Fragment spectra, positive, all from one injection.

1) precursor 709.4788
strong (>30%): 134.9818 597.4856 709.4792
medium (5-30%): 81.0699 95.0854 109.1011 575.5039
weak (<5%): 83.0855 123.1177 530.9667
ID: Likely formula C38H71O8P ([M+Na]+, ion C38H71NaO8P+). Class: Glycerophospholipids. It comes off at 6.2 min.
Ranked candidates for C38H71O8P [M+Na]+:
  CCCCCC=CCC=CCCCCCCCC(=O)OC(COC(=O)CCCCCCCCCCCCCCC)COP(=O)(O)OC (30%)
  CCCCCC=CCC=CCCCCCCCC(=O)OCC(COP(=O)(O)OC)OC(=O)CCCCCCCCCCCCCCC (in silico) (5%)
  CCCCCCC=CCC=CCCCCCCCC(=O)OC(COC(=O)CCCCCCCCCCCCCC)COP(=O)(O)OC (4%)
  CCCCCC=CCC=CCCCCCCCCCC(=O)OC(COC(=O)CCCCCCCCCCCCC)COP(=O)(O)OC (3%)
  none of these (58%)
Annotated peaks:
  81.0699: C6H9+
  95.0854: C7H11+
  109.1011: C8H13+
  134.9818: CH5NaO4P+
  709.4792: C38H71NaO8P+ precursor

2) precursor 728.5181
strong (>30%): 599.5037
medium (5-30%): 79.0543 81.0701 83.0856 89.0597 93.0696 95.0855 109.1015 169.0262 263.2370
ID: Likely CCCCCC=CCC=CCCCCCCCC(=O)OCC(COP(=O)(O)OC)OC(=O)CCCCCCCC=CCC=CCCCCC or a close isomer (C40H71O8P, [M+NH4]+). Class: Glycerophospholipids. It comes off at 6.2 min.
Ranked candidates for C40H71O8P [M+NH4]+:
  CCCCCC=CCC=CCCCCCCCC(=O)OCC(COP(=O)(O)OC)OC(=O)CCCCCCCC=CCC=CCCCCC (74%)
  CCC=CCC=CCC=CCCCCCCCCCC(=O)OC(COC(=O)CCCCCCCC=CCCCCCC)COP(=O)(O)OC (3%)
  none of these (23%)
Annotated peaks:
  79.0543: C6H7+
  81.0701: C6H9+
  83.0856: C6H11+
  93.0696: C7H9+
  95.0855: C7H11+
  109.1015: C8H13+
  169.0262: C4H10O5P+
  263.2370: C18H31O+
  599.5037: C39H67O4+

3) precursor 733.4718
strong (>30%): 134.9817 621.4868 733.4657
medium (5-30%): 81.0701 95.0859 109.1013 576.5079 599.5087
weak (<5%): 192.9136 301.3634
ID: Tentative composition C40H71NaO8P+. It comes off at 6.2 min.

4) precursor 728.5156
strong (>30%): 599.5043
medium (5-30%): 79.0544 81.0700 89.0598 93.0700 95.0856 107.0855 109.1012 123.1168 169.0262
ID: By mass alone: 123.1168 C9H15+, 109.1012 C8H13+, 107.0855 C8H11+, 95.0856 C7H11+, 93.0700 C7H9+, 89.0598 C4H9O2+, 81.0700 C6H9+, 79.0544 C6H7+. No formula scored well. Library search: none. It comes off at 6.2 min.

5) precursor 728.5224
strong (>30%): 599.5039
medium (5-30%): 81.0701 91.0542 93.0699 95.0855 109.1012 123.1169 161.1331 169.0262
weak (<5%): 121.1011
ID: Likely CCCCCC=CCC=CCCCCCCCC(=O)OCC(COP(=O)(O)OC)OC(=O)CCCCCCCC=CCC=CCCCCC or a close isomer (C40H71O8P, [M+NH4]+). Class: Glycerophospholipids. It comes off at 6.2 min.
Ranked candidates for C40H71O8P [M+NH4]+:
  CCCCCC=CCC=CCCCCCCCC(=O)OCC(COP(=O)(O)OC)OC(=O)CCCCCCCC=CCC=CCCCCC (74%)
  CCC=CCC=CCC=CCCCCCCCCCC(=O)OC(COC(=O)CCCCCCCC=CCCCCCC)COP(=O)(O)OC (3%)
  none of these (23%)
Annotated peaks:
  81.0701: C6H9+
  91.0542: C7H7+
  93.0699: C7H9+
  95.0855: C7H11+
  109.1012: C8H13+
  123.1169: C9H15+
  161.1331: C12H17+
  169.0262: C4H10O5P+
  599.5039: C39H67O4+

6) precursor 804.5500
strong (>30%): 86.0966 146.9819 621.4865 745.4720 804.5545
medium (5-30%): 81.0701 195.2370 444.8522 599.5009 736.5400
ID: Tentative composition C44H80NNaO8P+. This spectrum alone may not be enough to confirm it. It comes off at 6.2 min.
Annotated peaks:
  81.0701: C6H9+
  86.0966: C5H12N+
  146.9819: C2H5NaO4P+
  804.5545: C44H80NNaO8P+ precursor

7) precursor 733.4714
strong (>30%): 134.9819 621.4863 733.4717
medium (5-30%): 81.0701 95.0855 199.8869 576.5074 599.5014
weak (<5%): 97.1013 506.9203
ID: By mass alone: 95.0855 C7H11+, 81.0701 C6H9+. No formula scored well. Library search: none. It comes off at 6.3 min.

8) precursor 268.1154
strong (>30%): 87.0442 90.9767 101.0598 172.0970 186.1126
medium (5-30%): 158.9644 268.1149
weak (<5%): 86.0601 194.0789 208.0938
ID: Likely formula C11H19NO5 ([M+Na]+, ion C11H19NNaO5+). This ion alone may not settle the call. It comes off at 6.3 min.
Annotated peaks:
  87.0442: C4H7O2+
  101.0598: C5H9O2+
  172.0970: C8H14NO3+
  186.1126: C9H16NO3+
  208.0938: C9H15NNaO3+
  268.1149: C11H19NNaO5+ precursor

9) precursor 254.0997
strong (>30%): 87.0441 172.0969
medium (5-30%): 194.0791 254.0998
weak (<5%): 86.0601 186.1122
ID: [M+Na]+ of C10H17NO5; best candidate, uncertain: 2-[acetyl(2-acetyloxyethyl)amino]ethyl acetate, CC(=O)OCCN(CCOC(C)=O)C(C)=O. Class: Carboxylic acids and derivatives. It comes off at 6.3 min.
Ranked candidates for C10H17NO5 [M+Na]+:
  2-[acetyl(2-acetyloxyethyl)amino]ethyl acetate, CC(=O)OCCN(CCOC(C)=O)C(C)=O (65%)
  none of these (35%)
Annotated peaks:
  87.0441: C4H7O2+
  172.0969: C8H14NO3+
  194.0791: C8H13NNaO3+
  254.0998: C10H17NNaO5+ precursor

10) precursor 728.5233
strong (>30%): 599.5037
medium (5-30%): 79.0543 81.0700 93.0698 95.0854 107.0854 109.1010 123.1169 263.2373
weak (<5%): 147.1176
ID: Likely CCCCCC=CCC=CCCCCCCCC(=O)OCC(COP(=O)(O)OC)OC(=O)CCCCCCCC=CCC=CCCCCC or a close isomer (C40H71O8P, [M+NH4]+). Class: Glycerophospholipids. It comes off at 6.3 min.
Ranked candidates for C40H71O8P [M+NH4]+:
  CCCCCC=CCC=CCCCCCCCC(=O)OCC(COP(=O)(O)OC)OC(=O)CCCCCCCC=CCC=CCCCCC (74%)
  CCC=CCC=CCC=CCCCCCCCCCC(=O)OC(COC(=O)CCCCCCCC=CCCCCCC)COP(=O)(O)OC (3%)
  none of these (23%)
Annotated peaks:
  79.0543: C6H7+
  81.0700: C6H9+
  93.0698: C7H9+
  95.0854: C7H11+
  107.0854: C8H11+
  109.1010: C8H13+
  123.1169: C9H15+
  147.1176: C11H15+
  263.2373: C18H31O+
  599.5037: C39H67O4+

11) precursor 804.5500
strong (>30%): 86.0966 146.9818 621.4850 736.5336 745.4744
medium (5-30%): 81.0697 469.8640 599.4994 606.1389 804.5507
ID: Likely formula C44H80NO8P ([M+Na]+, ion C44H80NNaO8P+). Class: Glycerophospholipids. This scan alone may not settle the call. It comes off at 6.3 min.
Annotated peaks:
  81.0697: C6H9+
  86.0966: C5H12N+
  146.9818: C2H5NaO4P+
  599.4994: C37H68NaO4+
  745.4744: C41H71NaO8P+
  804.5507: C44H80NNaO8P+ precursor

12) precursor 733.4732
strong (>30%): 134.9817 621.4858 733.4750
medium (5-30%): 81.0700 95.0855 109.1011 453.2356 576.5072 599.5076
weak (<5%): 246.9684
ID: Tentative composition C40H71NaO8P+. It comes off at 6.4 min.

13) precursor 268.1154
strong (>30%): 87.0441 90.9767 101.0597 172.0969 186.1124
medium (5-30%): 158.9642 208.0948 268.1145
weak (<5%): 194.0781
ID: Likely formula C11H19NO5 ([M+Na]+, ion C11H19NNaO5+). This ion alone may not settle the call. It comes off at 6.4 min.
Annotated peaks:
  87.0441: C4H7O2+
  101.0597: C5H9O2+
  172.0969: C8H14NO3+
  186.1124: C9H16NO3+
  208.0948: C9H15NNaO3+
  268.1145: C11H19NNaO5+ precursor

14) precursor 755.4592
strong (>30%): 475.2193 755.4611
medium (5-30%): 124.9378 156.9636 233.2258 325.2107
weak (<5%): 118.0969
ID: By mass alone: 118.0969 C4H12N3O+. Ranked ion formulas (unconfirmed): C41H73O6P2S+ (90% of fragment height). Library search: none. It comes off at 6.4 min.

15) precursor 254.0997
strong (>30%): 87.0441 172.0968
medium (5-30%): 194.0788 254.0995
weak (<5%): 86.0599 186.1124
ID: [M+Na]+ of C10H17NO5; best candidate, uncertain: 2-[acetyl(2-acetyloxyethyl)amino]ethyl acetate, CC(=O)OCCN(CCOC(C)=O)C(C)=O. Class: Carboxylic acids and derivatives. It comes off at 6.4 min.
Ranked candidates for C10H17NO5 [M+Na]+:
  2-[acetyl(2-acetyloxyethyl)amino]ethyl acetate, CC(=O)OCCN(CCOC(C)=O)C(C)=O (65%)
  none of these (35%)
Annotated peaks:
  87.0441: C4H7O2+
  172.0968: C8H14NO3+
  194.0788: C8H13NNaO3+
  254.0995: C10H17NNaO5+ precursor

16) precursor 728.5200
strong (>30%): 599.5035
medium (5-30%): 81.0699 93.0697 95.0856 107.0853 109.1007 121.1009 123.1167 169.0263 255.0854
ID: Likely CCCCCC=CCC=CCCCCCCCC(=O)OCC(COP(=O)(O)OC)OC(=O)CCCCCCCC=CCC=CCCCCC or a close isomer (C40H71O8P, [M+NH4]+). Class: Glycerophospholipids. It comes off at 6.4 min.
Ranked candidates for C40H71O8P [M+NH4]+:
  CCCCCC=CCC=CCCCCCCCC(=O)OCC(COP(=O)(O)OC)OC(=O)CCCCCCCC=CCC=CCCCCC (73%)
  CCC=CCC=CCC=CCCCCCCCCCC(=O)OC(COC(=O)CCCCCCCC=CCCCCCC)COP(=O)(O)OC (3%)
  none of these (24%)
Annotated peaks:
  81.0699: C6H9+
  93.0697: C7H9+
  95.0856: C7H11+
  107.0853: C8H11+
  109.1007: C8H13+
  121.1009: C9H13+
  123.1167: C9H15+
  169.0263: C4H10O5P+
  599.5035: C39H67O4+

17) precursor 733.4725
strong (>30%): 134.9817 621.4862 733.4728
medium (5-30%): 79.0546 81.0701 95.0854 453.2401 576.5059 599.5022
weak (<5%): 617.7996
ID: Tentative composition C40H71NaO8P+. It comes off at 6.5 min.
Annotated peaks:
  79.0546: C6H7+
  81.0701: C6H9+
  95.0854: C7H11+
  134.9817: CH5NaO4P+
  733.4728: C40H71NaO8P+ precursor

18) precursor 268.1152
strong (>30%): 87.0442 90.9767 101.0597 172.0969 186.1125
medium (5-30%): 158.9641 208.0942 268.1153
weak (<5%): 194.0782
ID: Likely formula C11H19NO5 ([M+Na]+, ion C11H19NNaO5+). This ion alone may not settle the call. It comes off at 6.5 min.
Annotated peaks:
  87.0442: C4H7O2+
  101.0597: C5H9O2+
  172.0969: C8H14NO3+
  186.1125: C9H16NO3+
  208.0942: C9H15NNaO3+
  268.1153: C11H19NNaO5+ precursor

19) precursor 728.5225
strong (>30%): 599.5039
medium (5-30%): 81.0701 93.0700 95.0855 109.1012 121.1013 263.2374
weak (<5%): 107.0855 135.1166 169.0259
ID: Likely CCCCCC=CCC=CCCCCCCCC(=O)OCC(COP(=O)(O)OC)OC(=O)CCCCCCCC=CCC=CCCCCC or a close isomer (C40H71O8P, [M+NH4]+). Class: Glycerophospholipids. It comes off at 6.5 min.
Ranked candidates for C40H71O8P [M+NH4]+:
  CCCCCC=CCC=CCCCCCCCC(=O)OCC(COP(=O)(O)OC)OC(=O)CCCCCCCC=CCC=CCCCCC (74%)
  CCC=CCC=CCC=CCCCCCCCCCC(=O)OC(COC(=O)CCCCCCCC=CCCCCCC)COP(=O)(O)OC (3%)
  none of these (23%)
Annotated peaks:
  81.0701: C6H9+
  93.0700: C7H9+
  95.0855: C7H11+
  107.0855: C8H11+
  109.1012: C8H13+
  121.1013: C9H13+
  169.0259: C4H10O5P+
  263.2374: C18H31O+
  599.5039: C39H67O4+

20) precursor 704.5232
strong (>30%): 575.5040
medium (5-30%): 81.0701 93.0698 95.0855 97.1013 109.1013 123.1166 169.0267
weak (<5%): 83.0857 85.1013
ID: Tentatively CCCCCC=CCC=CCCCCCCCC(=O)OC(COC(=O)CCCCCCCCCCCCCCC)COP(=O)(O)OC or a related isomer (C38H71O8P, [M+NH4]+). Class: Glycerophospholipids. It comes off at 6.5 min.
Ranked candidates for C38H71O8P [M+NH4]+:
  CCCCCC=CCC=CCCCCCCCC(=O)OC(COC(=O)CCCCCCCCCCCCCCC)COP(=O)(O)OC (55%)
  CCCCCC=CCC=CCCCCCCCC(=O)OCC(COP(=O)(O)OC)OC(=O)CCCCCCCCCCCCCCC (in silico) (4%)
  CCCCCC=CCCCCCCCC(=O)OCC(COP(=O)(O)OC)OC(=O)CCCCCCCC=CCCCCCCCCC (3%)
  none of these (38%)
Annotated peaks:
  81.0701: C6H9+
  83.0857: C6H11+
  85.1013: C6H13+
  93.0698: C7H9+
  95.0855: C7H11+
  97.1013: C7H13+
  109.1013: C8H13+
  123.1166: C9H15+
  169.0267: C4H10O5P+
  575.5040: C37H67O4+

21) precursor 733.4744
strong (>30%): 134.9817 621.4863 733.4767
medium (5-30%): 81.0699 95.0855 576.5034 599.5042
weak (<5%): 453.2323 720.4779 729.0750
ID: Tentative composition C40H71NaO8P+. It comes off at 6.6 min.
Annotated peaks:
  81.0699: C6H9+
  95.0855: C7H11+
  134.9817: CH5NaO4P+
  733.4767: C40H71NaO8P+ precursor

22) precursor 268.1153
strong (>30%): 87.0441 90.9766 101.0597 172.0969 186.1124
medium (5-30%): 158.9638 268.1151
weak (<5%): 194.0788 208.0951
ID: Tentative composition C11H19NNaO5+. This ion alone may not settle the call. It comes off at 6.6 min.
Annotated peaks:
  87.0441: C4H7O2+
  101.0597: C5H9O2+
  172.0969: C8H14NO3+
  186.1124: C9H16NO3+
  268.1151: C11H19NNaO5+ precursor

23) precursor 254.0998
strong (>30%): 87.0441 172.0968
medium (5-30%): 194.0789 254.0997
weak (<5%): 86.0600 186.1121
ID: [M+Na]+ of C10H17NO5; best candidate, uncertain: 2-[acetyl(2-acetyloxyethyl)amino]ethyl acetate, CC(=O)OCCN(CCOC(C)=O)C(C)=O. Class: Carboxylic acids and derivatives. It comes off at 6.6 min.
Ranked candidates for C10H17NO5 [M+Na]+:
  2-[acetyl(2-acetyloxyethyl)amino]ethyl acetate, CC(=O)OCCN(CCOC(C)=O)C(C)=O (65%)
  none of these (35%)
Annotated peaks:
  87.0441: C4H7O2+
  172.0968: C8H14NO3+
  194.0789: C8H13NNaO3+
  254.0997: C10H17NNaO5+ precursor

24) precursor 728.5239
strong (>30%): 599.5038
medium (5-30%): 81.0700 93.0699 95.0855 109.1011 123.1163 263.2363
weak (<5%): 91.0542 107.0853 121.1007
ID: Likely CCCCCC=CCC=CCCCCCCCC(=O)OCC(COP(=O)(O)OC)OC(=O)CCCCCCCC=CCC=CCCCCC or a close isomer (C40H71O8P, [M+NH4]+). Class: Glycerophospholipids. It comes off at 6.6 min.
Ranked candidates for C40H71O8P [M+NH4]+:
  CCCCCC=CCC=CCCCCCCCC(=O)OCC(COP(=O)(O)OC)OC(=O)CCCCCCCC=CCC=CCCCCC (74%)
  CCC=CCC=CCC=CCCCCCCCCCC(=O)OC(COC(=O)CCCCCCCC=CCCCCCC)COP(=O)(O)OC (3%)
  none of these (23%)
Annotated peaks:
  81.0700: C6H9+
  93.0699: C7H9+
  95.0855: C7H11+
  109.1011: C8H13+
  123.1163: C9H15+
  263.2363: C18H31O+
  599.5038: C39H67O4+

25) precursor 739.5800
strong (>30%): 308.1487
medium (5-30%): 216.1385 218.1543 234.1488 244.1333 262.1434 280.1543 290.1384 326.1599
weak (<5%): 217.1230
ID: Ranked ion formulas (unconfirmed): C42H79N2O8+ (87% of fragment height). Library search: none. It comes off at 6.6 min.

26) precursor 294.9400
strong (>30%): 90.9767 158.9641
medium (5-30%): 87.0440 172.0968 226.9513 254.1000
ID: Reads as inorganic or metal-containing ion. It comes off at 6.6 min.

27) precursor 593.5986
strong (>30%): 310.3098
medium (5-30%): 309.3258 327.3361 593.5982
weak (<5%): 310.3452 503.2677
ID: Likely CCCCCCCCCCCCCCCCCC(=O)NCCNC(=O)CCCCCCCCCCCCCCCCC or a close isomer (C38H76N2O2, [M+H]+). Class: Fatty Acyls. It comes off at 6.7 min.
Ranked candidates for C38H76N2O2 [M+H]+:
  CCCCCCCCCCCCCCCCCC(=O)NCCNC(=O)CCCCCCCCCCCCCCCCC (75%)
  none of these (25%)
Annotated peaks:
  309.3258: C20H41N2+
  310.3098: C20H40NO+
  310.3452: C21H44N+
  327.3361: C20H43N2O+
  593.5982: C38H77N2O2+ precursor

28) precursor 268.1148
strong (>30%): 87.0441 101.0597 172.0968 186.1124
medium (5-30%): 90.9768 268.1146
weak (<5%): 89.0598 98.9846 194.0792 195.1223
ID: Likely formula C11H19NO5 ([M+Na]+, ion C11H19NNaO5+). Class: Carboxylic acids and derivatives. This ion alone may not settle the call. It comes off at 6.7 min.
Annotated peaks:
  87.0441: C4H7O2+
  101.0597: C5H9O2+
  172.0968: C8H14NO3+
  186.1124: C9H16NO3+
  268.1146: C11H19NNaO5+ precursor

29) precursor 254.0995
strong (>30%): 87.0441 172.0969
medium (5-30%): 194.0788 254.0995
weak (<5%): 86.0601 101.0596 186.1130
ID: [M+Na]+ of C10H17NO5; best candidate, uncertain: 2-[acetyl(2-acetyloxyethyl)amino]ethyl acetate, CC(=O)OCCN(CCOC(C)=O)C(C)=O. Class: Carboxylic acids and derivatives. It comes off at 6.7 min.
Ranked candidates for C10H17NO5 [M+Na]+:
  2-[acetyl(2-acetyloxyethyl)amino]ethyl acetate, CC(=O)OCCN(CCOC(C)=O)C(C)=O (65%)
  none of these (35%)
Annotated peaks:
  87.0441: C4H7O2+
  172.0969: C8H14NO3+
  194.0788: C8H13NNaO3+
  254.0995: C10H17NNaO5+ precursor

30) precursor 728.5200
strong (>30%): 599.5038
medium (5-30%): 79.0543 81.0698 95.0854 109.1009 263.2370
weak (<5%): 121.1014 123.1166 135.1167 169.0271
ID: Likely CCCCCC=CCC=CCCCCCCCC(=O)OCC(COP(=O)(O)OC)OC(=O)CCCCCCCC=CCC=CCCCCC or a close isomer (C40H71O8P, [M+NH4]+). It comes off at 6.7 min.
Ranked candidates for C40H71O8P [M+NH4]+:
  CCCCCC=CCC=CCCCCCCCC(=O)OCC(COP(=O)(O)OC)OC(=O)CCCCCCCC=CCC=CCCCCC (73%)
  CCC=CCC=CCC=CCCCCCCCCCC(=O)OC(COC(=O)CCCCCCCC=CCCCCCC)COP(=O)(O)OC (3%)
  none of these (24%)
Annotated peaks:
  79.0543: C6H7+
  81.0698: C6H9+
  95.0854: C7H11+
  109.1009: C8H13+
  121.1014: C9H13+
  135.1167: C10H15+
  169.0271: C4H10O5P+
  263.2370: C18H31O+
  599.5038: C39H67O4+

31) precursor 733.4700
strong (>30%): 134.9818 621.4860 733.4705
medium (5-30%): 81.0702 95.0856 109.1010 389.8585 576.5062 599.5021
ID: Tentative composition C40H69NaO8P+. What was isolated is the M+2 isotope of that ion. It comes off at 6.7 min.

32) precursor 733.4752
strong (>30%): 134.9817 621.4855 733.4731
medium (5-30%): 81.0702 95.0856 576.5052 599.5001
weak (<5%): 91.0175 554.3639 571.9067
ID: Tentatively CCCCCC=CCC=CCCCCCCCC(=O)OCC(COP(=O)(O)OC)OC(=O)CCCCCCCC=CCC=CCCCCC or a related isomer (C40H71O8P, [M+Na]+). It comes off at 6.7 min.
Ranked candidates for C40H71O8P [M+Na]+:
  CCCCCC=CCC=CCCCCCCCC(=O)OCC(COP(=O)(O)OC)OC(=O)CCCCCCCC=CCC=CCCCCC (61%)
  CCC=CCC=CCC=CCCCCCCCCCC(=O)OC(COC(=O)CCCCCCCC=CCCCCCC)COP(=O)(O)OC (4%)
  none of these (35%)
Annotated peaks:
  81.0702: C6H9+
  95.0856: C7H11+
  134.9817: CH5NaO4P+
  599.5001: C37H68NaO4+
  733.4731: C40H71NaO8P+ precursor

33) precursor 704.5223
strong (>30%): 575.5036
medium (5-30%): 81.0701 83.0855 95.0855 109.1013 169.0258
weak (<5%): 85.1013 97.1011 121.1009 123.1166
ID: Tentatively CCCCCC=CCC=CCCCCCCCC(=O)OC(COC(=O)CCCCCCCCCCCCCCC)COP(=O)(O)OC or a related isomer (C38H71O8P, [M+NH4]+). Class: Glycerophospholipids. It comes off at 6.7 min.
Ranked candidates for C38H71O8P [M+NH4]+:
  CCCCCC=CCC=CCCCCCCCC(=O)OC(COC(=O)CCCCCCCCCCCCCCC)COP(=O)(O)OC (55%)
  CCCCCC=CCC=CCCCCCCCC(=O)OCC(COP(=O)(O)OC)OC(=O)CCCCCCCCCCCCCCC (in silico) (4%)
  CCCCCC=CCCCCCCCC(=O)OCC(COP(=O)(O)OC)OC(=O)CCCCCCCC=CCCCCCCCCC (3%)
  none of these (38%)
Annotated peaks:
  81.0701: C6H9+
  83.0855: C6H11+
  95.0855: C7H11+
  97.1011: C7H13+
  109.1013: C8H13+
  123.1166: C9H15+
  169.0258: C4H10O5P+
  575.5036: C37H67O4+

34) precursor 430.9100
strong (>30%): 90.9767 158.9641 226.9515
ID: Reads as inorganic or metal-containing ion. It comes off at 6.8 min.

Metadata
Organism or sample type: Zea mays, Bacillus subtilis
Instrument: Q-Exactive
Preparation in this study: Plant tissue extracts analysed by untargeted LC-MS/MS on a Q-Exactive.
Time: time point T2
Material: root
Title: Corn Time Laps II
MassIVE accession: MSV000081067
